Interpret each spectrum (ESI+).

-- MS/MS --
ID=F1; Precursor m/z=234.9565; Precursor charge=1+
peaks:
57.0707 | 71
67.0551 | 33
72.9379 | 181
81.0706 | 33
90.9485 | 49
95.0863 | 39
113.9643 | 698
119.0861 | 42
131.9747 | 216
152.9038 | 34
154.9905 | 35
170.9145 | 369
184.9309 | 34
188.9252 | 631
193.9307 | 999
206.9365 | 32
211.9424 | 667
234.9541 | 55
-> Reads as inorganic or metal-containing ion. Elutes at 7.1 min.

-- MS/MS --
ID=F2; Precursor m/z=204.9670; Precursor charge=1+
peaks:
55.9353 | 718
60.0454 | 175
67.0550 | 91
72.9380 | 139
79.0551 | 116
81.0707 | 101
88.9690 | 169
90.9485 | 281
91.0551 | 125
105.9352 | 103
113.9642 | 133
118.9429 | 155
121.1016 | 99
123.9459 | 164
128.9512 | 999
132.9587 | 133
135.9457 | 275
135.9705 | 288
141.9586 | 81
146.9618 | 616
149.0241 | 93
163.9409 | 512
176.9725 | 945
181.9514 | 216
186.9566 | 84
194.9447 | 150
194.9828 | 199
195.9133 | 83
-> Reads as inorganic or metal-containing ion. Elutes at 7.1 min.

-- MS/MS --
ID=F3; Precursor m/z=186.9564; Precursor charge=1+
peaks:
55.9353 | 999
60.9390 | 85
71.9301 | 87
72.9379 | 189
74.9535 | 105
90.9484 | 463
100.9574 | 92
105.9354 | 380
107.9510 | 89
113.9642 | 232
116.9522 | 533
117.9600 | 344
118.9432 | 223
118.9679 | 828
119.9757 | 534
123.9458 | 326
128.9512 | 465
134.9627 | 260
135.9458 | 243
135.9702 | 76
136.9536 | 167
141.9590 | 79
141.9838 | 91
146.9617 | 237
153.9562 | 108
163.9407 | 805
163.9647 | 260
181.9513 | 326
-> Reads as inorganic or metal-containing ion. Elutes at 7.1 min.

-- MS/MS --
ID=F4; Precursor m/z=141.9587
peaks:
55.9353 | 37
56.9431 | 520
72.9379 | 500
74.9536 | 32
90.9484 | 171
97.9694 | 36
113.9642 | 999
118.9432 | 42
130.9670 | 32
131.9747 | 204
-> Reads as inorganic or metal-containing ion. Elutes at 7.1 min.

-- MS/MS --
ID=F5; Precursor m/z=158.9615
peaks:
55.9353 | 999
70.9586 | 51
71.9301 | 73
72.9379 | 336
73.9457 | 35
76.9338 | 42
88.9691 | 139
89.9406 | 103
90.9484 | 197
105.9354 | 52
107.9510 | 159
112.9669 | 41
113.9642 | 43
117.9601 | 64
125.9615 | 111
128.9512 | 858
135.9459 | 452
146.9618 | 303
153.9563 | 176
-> Reads as inorganic or metal-containing ion. Elutes at 7.1 min.

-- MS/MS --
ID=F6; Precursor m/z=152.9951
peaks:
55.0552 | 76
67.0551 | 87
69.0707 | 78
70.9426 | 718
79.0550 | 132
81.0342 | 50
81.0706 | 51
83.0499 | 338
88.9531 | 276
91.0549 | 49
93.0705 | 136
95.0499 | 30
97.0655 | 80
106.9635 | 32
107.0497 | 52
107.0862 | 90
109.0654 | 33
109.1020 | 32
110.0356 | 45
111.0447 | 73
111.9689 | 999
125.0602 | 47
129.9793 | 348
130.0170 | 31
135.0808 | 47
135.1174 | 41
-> Not annotated. Elutes at 7.1 min.

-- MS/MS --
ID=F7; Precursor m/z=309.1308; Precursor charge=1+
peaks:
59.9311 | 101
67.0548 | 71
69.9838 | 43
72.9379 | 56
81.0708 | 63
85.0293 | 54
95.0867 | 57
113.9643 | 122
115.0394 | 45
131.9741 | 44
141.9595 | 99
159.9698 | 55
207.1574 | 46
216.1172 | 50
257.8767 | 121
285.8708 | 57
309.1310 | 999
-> Ion formula probably C14H22NaO6+. Another ion of the same compound would help confirm this. Elutes at 7.1 min.

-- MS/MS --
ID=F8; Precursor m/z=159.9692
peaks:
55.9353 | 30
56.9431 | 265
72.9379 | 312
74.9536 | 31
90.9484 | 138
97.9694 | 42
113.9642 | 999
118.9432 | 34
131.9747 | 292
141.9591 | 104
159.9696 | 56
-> Reads as inorganic or metal-containing ion. Elutes at 7.1 min.

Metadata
Species: Mus musculus
MS platform: Q Exactive Plus
Preparation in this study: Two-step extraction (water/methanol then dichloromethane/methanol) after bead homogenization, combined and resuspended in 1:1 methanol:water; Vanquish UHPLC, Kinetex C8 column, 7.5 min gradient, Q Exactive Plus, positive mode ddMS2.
Treatment: uninfected control
Method: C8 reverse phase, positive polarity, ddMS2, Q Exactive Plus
Health: healthy
Latitude and longitude as deposited: 35.19 N, 97.44 W
Material: lung tissue
Extract: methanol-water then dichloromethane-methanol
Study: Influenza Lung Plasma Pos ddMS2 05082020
